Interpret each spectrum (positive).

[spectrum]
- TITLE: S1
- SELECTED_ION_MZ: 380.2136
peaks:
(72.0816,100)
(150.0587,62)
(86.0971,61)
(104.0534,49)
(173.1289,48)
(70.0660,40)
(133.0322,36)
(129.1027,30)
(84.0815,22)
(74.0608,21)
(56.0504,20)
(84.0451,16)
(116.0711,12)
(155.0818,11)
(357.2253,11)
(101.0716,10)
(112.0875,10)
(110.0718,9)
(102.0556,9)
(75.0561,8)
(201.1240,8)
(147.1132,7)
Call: Small ions: 147.1132 C6H15N2O2+, 116.0711 C5H10NO2+, 112.0875 C5H10N3+, 110.0718 C5H8N3+, 102.0556 C4H8NO2+, 101.0716 C4H9N2O+, 86.0971 C5H12N+, 84.0815 C5H10N+, 84.0451 C4H6NO+, 75.0561 C2H7N2O+, 74.0608 C3H8NO+, 72.0816 C4H10N+, 70.0660 C4H8N+, 56.0504 C3H6N+. No formula scored well. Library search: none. It comes off at 7.9 min.

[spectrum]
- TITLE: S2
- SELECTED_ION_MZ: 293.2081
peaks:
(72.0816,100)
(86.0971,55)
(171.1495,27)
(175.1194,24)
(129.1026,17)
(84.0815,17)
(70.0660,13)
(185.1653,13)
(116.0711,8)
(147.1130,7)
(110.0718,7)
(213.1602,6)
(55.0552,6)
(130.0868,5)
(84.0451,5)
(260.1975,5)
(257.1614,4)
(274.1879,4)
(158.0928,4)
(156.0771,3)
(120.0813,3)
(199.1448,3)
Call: Small ions: 147.1130 C6H15N2O2+, 116.0711 C5H10NO2+, 110.0718 C5H8N3+, 86.0971 C5H12N+, 84.0815 C5H10N+, 72.0816 C4H10N+, 70.0660 C4H8N+, 55.0552 C4H7+. Formula candidates: C13H29N2O5+ (75% of fragment height). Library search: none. It comes off at 7.9 min.

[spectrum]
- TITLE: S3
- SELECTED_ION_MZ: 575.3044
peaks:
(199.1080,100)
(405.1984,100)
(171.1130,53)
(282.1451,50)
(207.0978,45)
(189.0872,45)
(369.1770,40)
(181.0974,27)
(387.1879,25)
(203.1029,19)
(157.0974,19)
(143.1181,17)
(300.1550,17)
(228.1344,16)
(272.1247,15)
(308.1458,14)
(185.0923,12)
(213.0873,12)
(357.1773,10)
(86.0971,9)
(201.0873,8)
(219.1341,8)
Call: Small ions: 86.0971 C5H12N+. No formula scored well. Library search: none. It comes off at 7.9 min.

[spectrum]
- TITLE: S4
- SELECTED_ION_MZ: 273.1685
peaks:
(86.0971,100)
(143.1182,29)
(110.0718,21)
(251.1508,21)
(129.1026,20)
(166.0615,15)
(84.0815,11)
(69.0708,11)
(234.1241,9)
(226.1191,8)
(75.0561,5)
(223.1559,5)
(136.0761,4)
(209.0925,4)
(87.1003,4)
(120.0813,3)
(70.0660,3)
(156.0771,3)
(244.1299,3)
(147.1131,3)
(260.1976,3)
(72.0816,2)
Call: Small ions: 110.0718 C5H8N3+, 86.0971 C5H12N+, 84.0815 C5H10N+, 75.0561 C2H7N2O+, 69.0708 C5H9+. No formula scored well. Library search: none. It comes off at 7.9 min.

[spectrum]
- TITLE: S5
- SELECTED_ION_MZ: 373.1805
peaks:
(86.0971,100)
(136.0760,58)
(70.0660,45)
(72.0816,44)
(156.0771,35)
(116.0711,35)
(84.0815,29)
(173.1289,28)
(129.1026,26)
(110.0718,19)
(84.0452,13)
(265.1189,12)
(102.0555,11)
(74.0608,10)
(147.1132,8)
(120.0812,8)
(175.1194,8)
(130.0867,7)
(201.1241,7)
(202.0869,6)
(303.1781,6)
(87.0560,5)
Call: Small ions: 156.0771 C6H10N3O2+, 147.1132 C6H15N2O2+, 120.0812 C8H10N+, 116.0711 C5H10NO2+, 110.0718 C5H8N3+, 102.0555 C4H8NO2+, 87.0560 C3H7N2O+, 86.0971 C5H12N+, 84.0815 C5H10N+, 84.0452 C4H6NO+, 74.0608 C3H8NO+, 72.0816 C4H10N+, 70.0660 C4H8N+. No formula scored well. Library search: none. It comes off at 7.9 min.

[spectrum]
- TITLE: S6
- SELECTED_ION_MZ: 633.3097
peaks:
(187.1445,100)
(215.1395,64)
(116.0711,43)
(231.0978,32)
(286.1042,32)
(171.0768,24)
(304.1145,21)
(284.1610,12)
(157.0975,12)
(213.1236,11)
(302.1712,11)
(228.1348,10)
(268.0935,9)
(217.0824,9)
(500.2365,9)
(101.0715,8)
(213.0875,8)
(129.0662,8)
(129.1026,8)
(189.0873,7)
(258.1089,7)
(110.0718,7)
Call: Small ions: 171.0768 C7H11N2O3+, 129.0662 C5H9N2O2+, 116.0711 C5H10NO2+, 110.0718 C5H8N3+, 101.0715 C4H9N2O+. No formula scored well. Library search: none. It comes off at 8.0 min.

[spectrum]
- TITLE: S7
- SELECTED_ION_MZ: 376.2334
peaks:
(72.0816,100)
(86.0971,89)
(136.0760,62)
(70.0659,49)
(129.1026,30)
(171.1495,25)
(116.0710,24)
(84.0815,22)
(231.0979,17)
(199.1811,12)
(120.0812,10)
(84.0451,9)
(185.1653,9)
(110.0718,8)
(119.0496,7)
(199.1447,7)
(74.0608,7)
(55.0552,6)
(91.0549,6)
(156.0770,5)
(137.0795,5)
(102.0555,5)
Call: Small ions: 156.0770 C6H10N3O2+, 120.0812 C8H10N+, 116.0710 C5H10NO2+, 110.0718 C5H8N3+, 102.0555 C4H8NO2+, 91.0549 C7H7+, 86.0971 C5H12N+, 84.0815 C5H10N+, 84.0451 C4H6NO+, 74.0608 C3H8NO+, 72.0816 C4H10N+, 70.0659 C4H8N+, 55.0552 C4H7+. No formula scored well. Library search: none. It comes off at 8.0 min.

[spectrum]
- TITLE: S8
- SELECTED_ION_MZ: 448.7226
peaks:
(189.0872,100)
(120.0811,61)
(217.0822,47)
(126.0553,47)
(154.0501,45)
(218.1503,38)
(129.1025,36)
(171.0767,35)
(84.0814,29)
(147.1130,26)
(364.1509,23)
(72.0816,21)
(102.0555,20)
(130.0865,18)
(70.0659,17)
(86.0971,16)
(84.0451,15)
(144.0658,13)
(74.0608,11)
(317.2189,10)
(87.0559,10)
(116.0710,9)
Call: Small ions: 171.0767 C7H11N2O3+, 147.1130 C6H15N2O2+, 144.0658 C6H10NO3+, 120.0811 C8H10N+, 116.0710 C5H10NO2+, 102.0555 C4H8NO2+, 87.0559 C3H7N2O+, 86.0971 C5H12N+, 84.0814 C5H10N+, 84.0451 C4H6NO+, 74.0608 C3H8NO+, 72.0816 C4H10N+, 70.0659 C4H8N+. No formula scored well. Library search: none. It comes off at 8.0 min.

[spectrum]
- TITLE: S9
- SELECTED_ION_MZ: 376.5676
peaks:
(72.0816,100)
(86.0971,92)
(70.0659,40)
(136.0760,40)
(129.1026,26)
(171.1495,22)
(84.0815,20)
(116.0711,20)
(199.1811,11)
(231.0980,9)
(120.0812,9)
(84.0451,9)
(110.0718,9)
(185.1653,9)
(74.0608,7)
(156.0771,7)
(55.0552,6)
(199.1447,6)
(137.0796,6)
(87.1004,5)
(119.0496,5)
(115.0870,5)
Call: Small ions: 156.0771 C6H10N3O2+, 120.0812 C8H10N+, 116.0711 C5H10NO2+, 110.0718 C5H8N3+, 86.0971 C5H12N+, 84.0815 C5H10N+, 84.0451 C4H6NO+, 74.0608 C3H8NO+, 72.0816 C4H10N+, 70.0659 C4H8N+, 55.0552 C4H7+. No formula scored well. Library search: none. It comes off at 8.0 min.

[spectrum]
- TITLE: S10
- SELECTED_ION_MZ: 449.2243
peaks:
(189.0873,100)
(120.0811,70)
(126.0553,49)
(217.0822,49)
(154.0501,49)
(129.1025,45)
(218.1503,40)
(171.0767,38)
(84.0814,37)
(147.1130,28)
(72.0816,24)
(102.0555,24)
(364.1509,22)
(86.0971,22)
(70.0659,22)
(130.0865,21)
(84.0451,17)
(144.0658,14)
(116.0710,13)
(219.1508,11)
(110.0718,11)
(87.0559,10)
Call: Small ions: 171.0767 C7H11N2O3+, 147.1130 C6H15N2O2+, 144.0658 C6H10NO3+, 120.0811 C8H10N+, 116.0710 C5H10NO2+, 110.0718 C5H8N3+, 102.0555 C4H8NO2+, 87.0559 C3H7N2O+, 86.0971 C5H12N+, 84.0814 C5H10N+, 84.0451 C4H6NO+, 72.0816 C4H10N+, 70.0659 C4H8N+. Formula candidates: C18H33N4O9+ (100% of fragment height). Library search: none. It comes off at 8.0 min.

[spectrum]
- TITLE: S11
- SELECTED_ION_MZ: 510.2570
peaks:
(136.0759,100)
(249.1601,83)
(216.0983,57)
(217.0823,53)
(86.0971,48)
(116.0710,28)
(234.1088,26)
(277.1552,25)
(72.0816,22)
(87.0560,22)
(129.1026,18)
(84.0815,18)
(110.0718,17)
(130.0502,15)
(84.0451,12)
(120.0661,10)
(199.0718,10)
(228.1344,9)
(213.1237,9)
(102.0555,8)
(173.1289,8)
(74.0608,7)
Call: Best ion formula, uncertain: C23H36N5O8+. It comes off at 8.0 min.
Peaks:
- 277.1552 C15H21N2O3+
- 249.1601 C14H21N2O2+
- 234.1088 C8H16N3O5+
- 228.1344 C10H18N3O3+
- 217.0823 C8H13N2O5+
- 216.0983 C8H14N3O4+
- 213.1237 C10H17N2O3+
- 199.0718 C8H11N2O4+
- 173.1289 C8H17N2O2+
- 136.0759 C8H10NO+
- 130.0502 C5H8NO3+
- 129.1026 C6H13N2O+
- 120.0661 C4H10NO3+
- 116.0710 C5H10NO2+
- 110.0718 C5H8N3+
- 102.0555 C4H8NO2+
- 87.0560 C3H7N2O+
- 86.0971 C5H12N+
- 84.0815 C5H10N+
- 84.0451 C4H6NO+
- 74.0608 C3H8NO+
- 72.0816 C4H10N+

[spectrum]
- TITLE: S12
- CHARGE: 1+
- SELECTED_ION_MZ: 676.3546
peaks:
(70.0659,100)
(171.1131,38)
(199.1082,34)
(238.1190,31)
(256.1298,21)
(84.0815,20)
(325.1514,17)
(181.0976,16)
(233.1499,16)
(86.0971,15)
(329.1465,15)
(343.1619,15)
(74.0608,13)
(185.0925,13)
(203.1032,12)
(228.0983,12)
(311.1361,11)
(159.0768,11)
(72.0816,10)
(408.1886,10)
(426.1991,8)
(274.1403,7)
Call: Small ions: 159.0768 C6H11N2O3+, 86.0971 C5H12N+, 84.0815 C5H10N+, 74.0608 C3H8NO+, 72.0816 C4H10N+, 70.0659 C4H8N+. No formula scored well. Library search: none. It comes off at 8.0 min.

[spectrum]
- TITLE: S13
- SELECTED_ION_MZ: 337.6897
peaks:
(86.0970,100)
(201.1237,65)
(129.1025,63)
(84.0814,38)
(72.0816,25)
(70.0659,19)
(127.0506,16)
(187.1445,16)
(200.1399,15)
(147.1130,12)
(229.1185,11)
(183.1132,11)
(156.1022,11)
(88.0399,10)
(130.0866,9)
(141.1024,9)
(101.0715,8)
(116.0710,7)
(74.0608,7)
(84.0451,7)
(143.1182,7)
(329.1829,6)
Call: Small ions: 127.0506 C5H7N2O2+, 116.0710 C5H10NO2+, 101.0715 C4H9N2O+, 88.0399 C3H6NO2+, 86.0970 C5H12N+, 84.0814 C5H10N+, 84.0451 C4H6NO+, 74.0608 C3H8NO+, 72.0816 C4H10N+, 70.0659 C4H8N+. No formula scored well. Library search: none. It comes off at 8.0 min.

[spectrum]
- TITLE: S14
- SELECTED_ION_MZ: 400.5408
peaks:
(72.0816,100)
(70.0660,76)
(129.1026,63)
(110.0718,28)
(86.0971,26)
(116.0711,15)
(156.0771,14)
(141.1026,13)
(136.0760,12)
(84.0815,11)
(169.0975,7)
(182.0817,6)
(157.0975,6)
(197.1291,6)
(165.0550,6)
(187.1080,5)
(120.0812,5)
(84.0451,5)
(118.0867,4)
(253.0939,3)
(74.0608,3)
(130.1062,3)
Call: Small ions: 156.0771 C6H10N3O2+, 120.0812 C8H10N+, 116.0711 C5H10NO2+, 110.0718 C5H8N3+, 86.0971 C5H12N+, 84.0815 C5H10N+, 72.0816 C4H10N+, 70.0660 C4H8N+. No formula scored well. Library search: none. It comes off at 8.1 min.

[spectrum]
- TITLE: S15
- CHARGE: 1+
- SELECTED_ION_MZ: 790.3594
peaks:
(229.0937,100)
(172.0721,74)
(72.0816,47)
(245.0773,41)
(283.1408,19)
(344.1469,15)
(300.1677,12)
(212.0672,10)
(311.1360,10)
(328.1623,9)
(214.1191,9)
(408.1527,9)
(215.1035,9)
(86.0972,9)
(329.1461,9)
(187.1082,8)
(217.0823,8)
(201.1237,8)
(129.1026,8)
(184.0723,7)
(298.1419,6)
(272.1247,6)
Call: Small ions: 172.0721 C6H10N3O3+, 86.0972 C5H12N+, 72.0816 C4H10N+. No formula scored well. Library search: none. It comes off at 8.1 min.

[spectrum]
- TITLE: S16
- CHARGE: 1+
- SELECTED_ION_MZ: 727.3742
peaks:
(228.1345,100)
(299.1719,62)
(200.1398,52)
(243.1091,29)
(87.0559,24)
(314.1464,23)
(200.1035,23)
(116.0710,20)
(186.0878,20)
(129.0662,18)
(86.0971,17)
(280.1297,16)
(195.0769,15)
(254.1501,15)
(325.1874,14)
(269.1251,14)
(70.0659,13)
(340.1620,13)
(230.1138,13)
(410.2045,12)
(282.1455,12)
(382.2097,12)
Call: Small ions: 129.0662 C5H9N2O2+, 116.0710 C5H10NO2+, 87.0559 C3H7N2O+, 86.0971 C5H12N+, 70.0659 C4H8N+. No formula scored well. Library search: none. It comes off at 8.1 min.

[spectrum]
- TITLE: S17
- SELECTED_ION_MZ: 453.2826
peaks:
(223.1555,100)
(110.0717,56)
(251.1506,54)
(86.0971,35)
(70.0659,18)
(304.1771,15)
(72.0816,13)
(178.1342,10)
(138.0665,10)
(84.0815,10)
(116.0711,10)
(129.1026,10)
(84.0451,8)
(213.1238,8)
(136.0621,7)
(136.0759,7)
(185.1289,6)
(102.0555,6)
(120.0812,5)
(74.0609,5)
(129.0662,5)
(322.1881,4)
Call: Small ions: 138.0665 C6H8N3O+, 120.0812 C8H10N+, 116.0711 C5H10NO2+, 110.0717 C5H8N3+, 102.0555 C4H8NO2+, 86.0971 C5H12N+, 84.0815 C5H10N+, 84.0451 C4H6NO+, 74.0609 C3H8NO+, 72.0816 C4H10N+, 70.0659 C4H8N+. Formula candidates: C21H37N6O5+ (100% of fragment height). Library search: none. It comes off at 8.1 min.

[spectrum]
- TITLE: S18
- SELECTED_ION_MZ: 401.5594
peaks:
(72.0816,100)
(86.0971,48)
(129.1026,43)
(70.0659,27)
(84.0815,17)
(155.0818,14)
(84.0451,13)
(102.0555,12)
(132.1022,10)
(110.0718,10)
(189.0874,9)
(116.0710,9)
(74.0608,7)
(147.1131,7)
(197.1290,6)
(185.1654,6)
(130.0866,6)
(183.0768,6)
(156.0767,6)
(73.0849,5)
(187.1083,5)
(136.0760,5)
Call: Small ions: 156.0767 C6H10N3O2+, 147.1131 C6H15N2O2+, 116.0710 C5H10NO2+, 110.0718 C5H8N3+, 102.0555 C4H8NO2+, 86.0971 C5H12N+, 84.0815 C5H10N+, 84.0451 C4H6NO+, 74.0608 C3H8NO+, 72.0816 C4H10N+, 70.0659 C4H8N+. No formula scored well. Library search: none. It comes off at 8.1 min.

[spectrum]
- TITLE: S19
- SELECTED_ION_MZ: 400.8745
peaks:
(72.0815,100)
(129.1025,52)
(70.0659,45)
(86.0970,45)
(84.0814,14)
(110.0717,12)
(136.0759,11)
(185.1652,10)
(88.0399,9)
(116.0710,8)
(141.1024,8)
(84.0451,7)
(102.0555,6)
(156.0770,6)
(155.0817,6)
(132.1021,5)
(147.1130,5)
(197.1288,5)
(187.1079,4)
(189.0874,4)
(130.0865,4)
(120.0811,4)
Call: Small ions: 156.0770 C6H10N3O2+, 116.0710 C5H10NO2+, 110.0717 C5H8N3+, 102.0555 C4H8NO2+, 88.0399 C3H6NO2+, 86.0970 C5H12N+, 84.0814 C5H10N+, 84.0451 C4H6NO+, 72.0815 C4H10N+, 70.0659 C4H8N+. No formula scored well. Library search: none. It comes off at 8.1 min.

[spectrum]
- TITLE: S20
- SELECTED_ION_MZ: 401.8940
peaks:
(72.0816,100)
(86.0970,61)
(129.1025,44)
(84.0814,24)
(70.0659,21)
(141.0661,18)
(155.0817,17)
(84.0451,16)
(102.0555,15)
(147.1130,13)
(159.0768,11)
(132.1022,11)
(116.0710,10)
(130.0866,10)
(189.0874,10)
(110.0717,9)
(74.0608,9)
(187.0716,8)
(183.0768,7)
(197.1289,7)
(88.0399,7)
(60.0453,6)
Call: Small ions: 159.0768 C6H11N2O3+, 147.1130 C6H15N2O2+, 141.0661 C6H9N2O2+, 116.0710 C5H10NO2+, 110.0717 C5H8N3+, 102.0555 C4H8NO2+, 88.0399 C3H6NO2+, 86.0970 C5H12N+, 84.0814 C5H10N+, 84.0451 C4H6NO+, 74.0608 C3H8NO+, 72.0816 C4H10N+, 70.0659 C4H8N+, 60.0453 C2H6NO+. No formula scored well. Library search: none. It comes off at 8.1 min.

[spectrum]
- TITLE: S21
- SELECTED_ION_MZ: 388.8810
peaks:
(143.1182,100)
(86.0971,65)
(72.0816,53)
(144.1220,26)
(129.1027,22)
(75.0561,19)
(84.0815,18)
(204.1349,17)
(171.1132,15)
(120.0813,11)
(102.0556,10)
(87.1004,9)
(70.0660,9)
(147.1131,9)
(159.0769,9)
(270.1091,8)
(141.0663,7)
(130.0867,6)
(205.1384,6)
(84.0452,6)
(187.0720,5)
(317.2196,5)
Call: Small ions: 159.0769 C6H11N2O3+, 147.1131 C6H15N2O2+, 141.0663 C6H9N2O2+, 120.0813 C8H10N+, 102.0556 C4H8NO2+, 86.0971 C5H12N+, 84.0815 C5H10N+, 84.0452 C4H6NO+, 75.0561 C2H7N2O+, 72.0816 C4H10N+, 70.0660 C4H8N+. No formula scored well. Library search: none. It comes off at 8.1 min.

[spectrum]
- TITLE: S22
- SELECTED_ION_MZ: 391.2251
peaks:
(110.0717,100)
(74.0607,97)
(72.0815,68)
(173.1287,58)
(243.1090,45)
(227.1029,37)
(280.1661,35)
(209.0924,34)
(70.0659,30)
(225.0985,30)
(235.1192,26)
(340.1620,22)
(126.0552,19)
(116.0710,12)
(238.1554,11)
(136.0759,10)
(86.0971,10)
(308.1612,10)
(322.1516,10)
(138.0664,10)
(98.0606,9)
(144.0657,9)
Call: Small ions: 144.0657 C6H10NO3+, 138.0664 C6H8N3O+, 116.0710 C5H10NO2+, 110.0717 C5H8N3+, 98.0606 C5H8NO+, 86.0971 C5H12N+, 74.0607 C3H8NO+, 72.0815 C4H10N+, 70.0659 C4H8N+. No formula scored well. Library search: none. It comes off at 8.1 min.

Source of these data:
Species: Mus musculus
Acquired on: Q-Exactive
Study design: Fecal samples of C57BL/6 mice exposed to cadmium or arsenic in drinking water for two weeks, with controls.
This injection: strain: C57BL/6; medium: drinking water; material: feces; time: 2 weeks exposure; method: nanoLC Q-Exactive positive DDA
Dataset: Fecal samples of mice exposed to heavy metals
